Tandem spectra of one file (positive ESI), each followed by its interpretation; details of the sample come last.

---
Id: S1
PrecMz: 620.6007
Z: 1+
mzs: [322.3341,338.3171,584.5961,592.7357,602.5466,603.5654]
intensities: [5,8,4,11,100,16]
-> Reads as inorganic or metal-containing ion. It comes off at 1435 s.

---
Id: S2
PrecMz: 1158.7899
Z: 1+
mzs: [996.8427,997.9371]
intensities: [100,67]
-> Ion formula probably C60H113NNaO18+. Another ion of the same compound would help confirm this. It comes off at 1436 s.

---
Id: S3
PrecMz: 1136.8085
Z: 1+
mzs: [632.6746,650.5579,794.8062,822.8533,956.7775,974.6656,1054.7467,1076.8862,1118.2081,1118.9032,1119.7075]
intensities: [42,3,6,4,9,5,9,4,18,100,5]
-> Ion formula probably C60H114NO18+. This scan alone may not settle the call. Some main peaks are unassigned, so the spectrum may be mixed. It comes off at 1434 s.

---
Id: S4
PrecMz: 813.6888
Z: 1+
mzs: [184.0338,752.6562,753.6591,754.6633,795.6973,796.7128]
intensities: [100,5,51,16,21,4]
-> Ion formula probably C47H94N2O6P+. Some main peaks are unassigned, so the spectrum may be mixed. It comes off at 1432 s.

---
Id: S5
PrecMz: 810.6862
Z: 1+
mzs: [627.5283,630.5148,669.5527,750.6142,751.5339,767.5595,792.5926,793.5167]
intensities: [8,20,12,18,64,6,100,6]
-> Ion formula probably C48H92NO8+. This scan alone may not settle the call. Some main peaks are unassigned, so the spectrum may be mixed. It comes off at 1431 s.

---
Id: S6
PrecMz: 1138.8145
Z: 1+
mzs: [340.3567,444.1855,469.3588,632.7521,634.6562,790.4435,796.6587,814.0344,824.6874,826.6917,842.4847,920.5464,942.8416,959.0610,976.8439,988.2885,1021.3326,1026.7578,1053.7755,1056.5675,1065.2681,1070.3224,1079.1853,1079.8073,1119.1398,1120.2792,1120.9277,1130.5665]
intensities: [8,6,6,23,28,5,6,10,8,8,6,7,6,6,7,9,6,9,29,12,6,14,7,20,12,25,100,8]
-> Ion formula probably C60H114NO18+. The selected precursor is its M+2 isotope peak. It comes off at 1437 s.

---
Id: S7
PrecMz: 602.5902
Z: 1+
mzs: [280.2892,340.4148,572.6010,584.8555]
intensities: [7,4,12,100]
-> Reads as inorganic or metal-containing ion. It comes off at 1432 s.

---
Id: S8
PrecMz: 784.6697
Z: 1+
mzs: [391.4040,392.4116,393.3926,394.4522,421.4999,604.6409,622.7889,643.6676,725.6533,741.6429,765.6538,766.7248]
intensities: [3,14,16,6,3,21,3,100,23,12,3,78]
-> Ion formula probably C46H90NO8+. This scan alone may not settle the call. It comes off at 1429 s.

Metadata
Organism: Homo sapiens
Instrument: LTQ Orbitrap Velos
Sample metadata: material: cells; strain: HEK293T; time: 48 h
Study: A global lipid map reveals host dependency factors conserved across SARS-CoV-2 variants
